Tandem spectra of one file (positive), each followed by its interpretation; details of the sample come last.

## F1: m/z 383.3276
305.2941 , 8.8
319.3097 , 5.5
335.3062 , 48.7 [C21H39N2O+]
336.3089 , 12.0
347.3050 , 10.3 [C22H39N2O+]
365.3165 , 100.0 [C22H41N2O2+]
366.3197 , 25.7
383.3265 , 19.0 [C22H43N2O3+ (precursor)]
What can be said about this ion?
C22H43N2O3+; most likely C22H42N2O3 as [M+H]+. No structure assigned. Eluted at 6.6 min.

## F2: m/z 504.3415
104.1073 , 23.7 [C5H14NO+]
146.9816 , 6.3 [C2H5NaO4P+]
445.2698 , 100.0 [C21H43NaO6P+]
446.2729 , 25.9
504.3433 , 14.4
What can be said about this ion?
A weak lead: LPC O-16:0, C24H52NO6P, [M+Na]+. Eluted at 7.2 min.

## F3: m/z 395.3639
98.0974 , 15.5 [C6H12N+]
122.0956 , 23.4
123.0806 , 7.5 [C8H11O+]
137.1044 , 7.6
139.1229 , 99.2 [C8H15N2+]
140.1070 , 95.6 [C8H14NO+]
141.1085 , 8.5
157.1347 , 47.0 [C8H17N2O+]
256.2626 , 8.1
308.2994 , 8.2
310.3125 , 11.4
377.3538 , 100.0 [C24H45N2O+]
378.3538 , 21.1
395.3642 , 46.7 [C24H47N2O2+ (precursor)]
Best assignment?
Tentative composition C24H47N2O2+. Eluted at 9.0 min.

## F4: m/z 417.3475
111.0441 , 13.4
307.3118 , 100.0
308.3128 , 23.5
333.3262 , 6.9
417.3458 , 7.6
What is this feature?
Formula candidates: C26H45N2O2+ 0.73. Top candidate: [M+H]+ of C26H44N2O2. Under C26H45N2O2+: fragments: 333.3262 C22H41N2+, 307.3118 C20H39N2+, 111.0441 C6H7O2+. Eluted at 7.4 min.

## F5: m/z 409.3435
140.0708 , 1.0 [C7H10NO2+]
140.1067 , 1.2 [C8H14NO+]
157.1350 , 1.4
319.3112 , 0.9 [C21H39N2+]
347.3098 , 4.0
348.3150 , 1.5
349.3260 , 2.3
350.3279 , 0.9
365.3175 , 17.0 [C22H41N2O2+]
366.3222 , 5.1
367.3286 , 1.0
391.3308 , 1.8 [C24H43N2O2+]
393.3335 , 1.3
409.3436 , 100.0 [C24H45N2O3+ (precursor)]
Annotation?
Tentative composition C24H45N2O3+. Eluted at 7.0 min.
Chance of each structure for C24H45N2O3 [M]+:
CCCCCCCCCCCCCCCCCC1=NC=C[N+]1(CCO)CC(=O)O, p=47%
other, p=53%

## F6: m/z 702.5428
184.0746 , 64.2
185.0756 , 5.5
265.2550 , 5.3
266.2806 , 4.8
279.2646 , 6.7
301.1024 , 4.9
339.2900 , 100.0 [C21H39O3+]
340.2937 , 15.6
364.2611 , 13.1 [C18H39NO4P+]
561.5251 , 9.9 [C37H69O3+]
Identity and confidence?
Tentative composition C39H77NO7P+. A better scan would help confirm this. Eluted at 9.2 min.

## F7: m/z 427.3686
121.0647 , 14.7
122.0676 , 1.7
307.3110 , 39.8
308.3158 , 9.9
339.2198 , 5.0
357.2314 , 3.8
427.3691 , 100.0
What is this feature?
Formula candidates: C28H47N2O+ 0.70. Top candidate: [M+H]+ of C28H46N2O. Under C28H47N2O+: fragment formulas: 307.3110 C20H39N2+, 121.0647 C8H9O+. Eluted at 7.7 min.

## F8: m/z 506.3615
86.0967 , 10.5 [C5H12N+]
104.1073 , 94.4 [C5H14NO+]
105.1103 , 5.2
124.9994 , 23.4 [C2H6O4P+]
184.0740 , 100.0 [C5H15NO4P+]
185.0764 , 5.3
506.3609 , 80.5 [C26H53NO6P+ (precursor)]
Which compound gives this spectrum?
A weak lead: LPC O-18:2, C26H52NO6P, [M+H]+. Eluted at 7.0 min.

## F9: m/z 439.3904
98.0963 , 5.7 [C6H12N+]
122.0970 , 17.2 [C8H12N+]
139.1224 , 20.9 [C8H15N2+]
140.1068 , 43.8 [C8H14NO+]
157.1343 , 26.3 [C8H17N2O+]
334.3108 , 12.4 [C22H40NO+]
335.3152 , 4.4
336.3270 , 9.1 [C22H42NO+]
337.3263 , 4.2
403.3728 , 10.2
421.3794 , 100.0 [C26H49N2O2+]
422.3826 , 34.2
423.3891 , 5.0
439.3927 , 16.2 [C26H51N2O3+ (precursor)]
What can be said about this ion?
C26H51N2O3+; most likely C26H50N2O3 as [M+H]+. No structure assigned. Eluted at 7.8 min.

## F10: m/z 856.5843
146.9804 , 31.9
184.0745 , 23.9 [C5H15NO4P+]
283.0190 , 13.4
305.9837 , 5.6
577.5223 , 10.4
651.5330 , 17.1
652.5310 , 6.5
673.5171 , 75.7
674.5226 , 32.4
675.5275 , 9.2
797.5087 , 74.8 [C45H75NaO8P+]
798.5130 , 40.2
799.5181 , 11.1
856.5836 , 100.0 [C48H84NNaO8P+ (precursor)]
What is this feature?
A weak lead: PC 40:6, C48H84NO8P, [M+Na]+. Eluted at 9.5 min.

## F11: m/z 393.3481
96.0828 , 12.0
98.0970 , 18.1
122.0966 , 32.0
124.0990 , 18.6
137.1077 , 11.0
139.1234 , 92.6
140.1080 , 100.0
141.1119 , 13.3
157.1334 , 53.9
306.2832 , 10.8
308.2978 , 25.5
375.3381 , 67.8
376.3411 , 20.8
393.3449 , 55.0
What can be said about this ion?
Precursor loses H2O to 375.3381. Fragments with one fitting formula: 157.1334 C8H17N2O+, 139.1234 C8H15N2+, 137.1077 C8H13N2+, 122.0966 C8H12N+, 98.0970 C6H12N+. Eluted at 8.5 min.

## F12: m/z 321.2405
83.0864 , 13.5 [C6H11+]
95.0858 , 26.5 [C7H11+]
97.1012 , 12.8 [C7H13+]
107.0855 , 13.4 [C8H11+]
109.1016 , 14.3 [C8H13+]
121.1020 , 15.1 [C9H13+]
133.1016 , 13.5 [C10H13+]
147.1179 , 18.9 [C11H15+]
151.1117 , 14.1 [C10H15O+]
163.1491 , 11.9 [C12H19+]
245.2258 , 24.3 [C18H29+]
261.1001 , 12.4
319.3087 , 13.2
321.2401 , 100.0 [C18H34NaO3+ (precursor)]
Which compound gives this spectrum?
Tentative composition C18H34NaO3+. This spectrum alone may not be enough to confirm it. Eluted at 7.3 min.

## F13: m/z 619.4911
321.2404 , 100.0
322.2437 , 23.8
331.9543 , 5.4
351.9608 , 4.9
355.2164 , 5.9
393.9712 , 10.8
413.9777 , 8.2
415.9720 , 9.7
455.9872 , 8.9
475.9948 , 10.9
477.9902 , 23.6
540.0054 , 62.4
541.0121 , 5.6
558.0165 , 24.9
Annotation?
Composition C36H68NaO6+; not identified further. Much of the strong signal is not assigned to this ion. Eluted at 7.3 min.

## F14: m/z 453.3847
121.0642 , 9.5 [C8H9O+]
151.1205 , 2.5
333.3276 , 26.3 [C22H41N2+]
334.3288 , 9.6
337.2053 , 2.7
451.3940 , 2.2
453.3840 , 100.0 [C30H49N2O+ (precursor)]
What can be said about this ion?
Tentative composition C30H49N2O+. Eluted at 7.9 min.

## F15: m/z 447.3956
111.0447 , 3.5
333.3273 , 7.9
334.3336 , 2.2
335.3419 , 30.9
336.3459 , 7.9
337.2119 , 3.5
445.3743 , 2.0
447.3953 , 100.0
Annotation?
Formula candidates: C28H51N2O2+ 0.70. Top candidate: [M+H]+ of C28H50N2O2. Under C28H51N2O2+: peaks explained: 335.3419 C22H43N2+, 333.3273 C22H41N2+, 111.0447 C6H7O2+. Eluted at 8.1 min.

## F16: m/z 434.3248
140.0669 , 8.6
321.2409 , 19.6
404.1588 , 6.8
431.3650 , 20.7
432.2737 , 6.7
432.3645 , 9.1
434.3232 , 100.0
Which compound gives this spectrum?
Composition C24H45NNaO4+; not identified further. This ion alone may not settle the call. Eluted at 7.5 min.

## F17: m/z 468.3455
86.0972 , 13.2 [C5H12N+]
104.1071 , 100.0 [C5H14NO+]
105.1089 , 5.5
124.9999 , 32.3 [C2H6O4P+]
184.0735 , 99.3 [C5H15NO4P+]
185.0783 , 7.2
468.3460 , 75.9 [C23H51NO6P+ (precursor)]
Best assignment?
A weak lead: LPC O-15:0, C23H50NO6P, [M+H]+. Eluted at 6.9 min.

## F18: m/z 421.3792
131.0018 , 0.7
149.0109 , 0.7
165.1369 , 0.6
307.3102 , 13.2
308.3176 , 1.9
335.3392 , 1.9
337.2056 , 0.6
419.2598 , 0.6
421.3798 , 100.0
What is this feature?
Formula candidates: C26H49N2O2+ 0.39. Eluted at 7.9 min.

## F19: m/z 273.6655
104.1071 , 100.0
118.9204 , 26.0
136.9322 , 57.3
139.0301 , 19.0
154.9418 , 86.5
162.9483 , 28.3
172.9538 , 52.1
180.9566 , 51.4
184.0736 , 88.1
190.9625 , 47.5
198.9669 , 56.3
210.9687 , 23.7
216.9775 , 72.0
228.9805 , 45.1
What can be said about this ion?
Likely inorganic or metal-containing ion. Eluted at 7.4 min.

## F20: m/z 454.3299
86.0963 , 12.8 [C5H12N+]
104.1072 , 85.9 [C5H14NO+]
105.1113 , 4.6
125.0003 , 29.8 [C2H6O4P+]
184.0738 , 100.0 [C5H15NO4P+]
185.0769 , 4.4
454.3293 , 62.5 [C22H49NO6P+ (precursor)]
Identity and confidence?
Probably LPC O-14:0, C22H48NO6P, as [M+H]+. Eluted at 6.6 min.

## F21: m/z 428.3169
95.0858 , 4.3 [C7H11+]
103.0553 , 4.3 [C8H7+]
120.0812 , 100.0 [C8H10N+]
121.0843 , 11.0
149.0596 , 6.9 [C9H9O2+]
166.0852 , 35.8
167.0916 , 5.1
Identity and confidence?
A weak lead: FA 18:2 amide of phenylalanine, C27H41NO3, [M+H]+. Eluted at 8.6 min.

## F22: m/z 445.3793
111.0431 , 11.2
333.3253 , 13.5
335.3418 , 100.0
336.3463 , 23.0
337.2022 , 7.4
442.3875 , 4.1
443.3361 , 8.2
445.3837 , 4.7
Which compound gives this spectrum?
Formula candidates: C28H49N2O2+ 0.26. Eluted at 8.0 min.

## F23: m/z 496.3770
86.0967 , 7.5 [C5H12N+]
104.1070 , 100.0 [C5H14NO+]
105.1122 , 4.9
124.9989 , 21.0
184.0739 , 93.8 [C5H15NO4P+]
185.0770 , 5.1
494.3636 , 6.3
494.5651 , 28.6
496.3767 , 64.9 [C25H55NO6P+ (precursor)]
What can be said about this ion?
Probably LPC O-17:0, C25H54NO6P, as [M+H]+. Eluted at 7.5 min.

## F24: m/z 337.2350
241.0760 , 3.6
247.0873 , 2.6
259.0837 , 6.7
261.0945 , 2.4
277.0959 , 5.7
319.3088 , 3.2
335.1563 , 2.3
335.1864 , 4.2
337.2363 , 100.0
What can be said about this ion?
Composition C18H34NaO4+; not identified further. This ion alone may not settle the call. Eluted at 6.4 min.

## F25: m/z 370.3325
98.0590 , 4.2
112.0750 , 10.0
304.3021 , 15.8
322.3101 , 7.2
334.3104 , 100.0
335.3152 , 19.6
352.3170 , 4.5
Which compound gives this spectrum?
Formula candidates: C22H44NO3+ 0.62. Top candidate: [M+H]+ of C22H43NO3. Under C22H44NO3+: assigned ions: 334.3104 C22H40NO+, 322.3101 C21H40NO+, 112.0750 C6H10NO+. Precursor loses 2 H2O to 334.3104. Eluted at 7.1 min.

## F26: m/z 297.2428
79.0555 , 28.3
81.0708 , 46.0 [C6H9+]
91.0555 , 22.1
93.0705 , 29.1 [C7H9+]
95.0860 , 33.9 [C7H11+]
99.0816 , 22.4
105.0693 , 38.0 [C8H9+]
107.0866 , 31.0 [C8H11+]
109.1019 , 25.9 [C8H13+]
121.1011 , 50.6 [C9H13+]
135.1162 , 22.8 [C10H15+]
147.1167 , 100.0 [C11H15+]
165.1292 , 27.5
279.2326 , 20.7 [C18H31O2+]
Best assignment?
C18H33O3+; most likely C18H32O3 as [M+H]+. No structure assigned. Eluted at 6.4 min.

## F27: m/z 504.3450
86.0976 , 12.0
104.1073 , 82.4 [C5H14NO+]
105.1120 , 7.4
125.0003 , 40.5 [C2H6O4P+]
184.0733 , 100.0 [C5H15NO4P+]
185.0805 , 5.0
504.3442 , 49.3 [C26H51NO6P+ (precursor)]
Which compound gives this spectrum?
A weak lead: LPC O-18:3, C26H50NO6P, [M+H]+. Eluted at 6.6 min.

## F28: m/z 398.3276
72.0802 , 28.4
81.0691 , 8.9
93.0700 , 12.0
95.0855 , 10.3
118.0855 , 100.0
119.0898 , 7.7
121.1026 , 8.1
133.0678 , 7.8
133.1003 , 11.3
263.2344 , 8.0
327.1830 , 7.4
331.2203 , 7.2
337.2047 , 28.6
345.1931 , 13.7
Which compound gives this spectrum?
Fragments with one fitting formula: 95.0855 C7H11+, 93.0700 C7H9+. Eluted at 7.2 min.

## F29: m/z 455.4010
121.0653 , 7.9 [C8H9O+]
335.3433 , 29.9 [C22H43N2+]
336.3448 , 5.2
455.4007 , 100.0 [C30H51N2O+ (precursor)]
Identity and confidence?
Tentative composition C30H51N2O+. Eluted at 8.3 min.

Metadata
Source given for the study: food metagenome
MS platform: maXis
Study design: Untargeted LC-MS/MS metabolomics of a plate of diverse complex food samples from the Global FoodOmics project. Each run is a different food item extracted with ethanol; no treatment comparison is designed.
Preparation in this study: Standard ethanol extraction of food; C18 reversed-phase UHPLC, Bruker maXis Impact, positive polarity LC-MS/MS.
Run details: material: food; method: C18 RP-UHPLC, positive polarity, maXis Impact; extract: ethanol
Study: GFOP - Food - Plate9 complex
Tags: Global FoodOmics, GFOP, food, complex, metabolome, microbiome
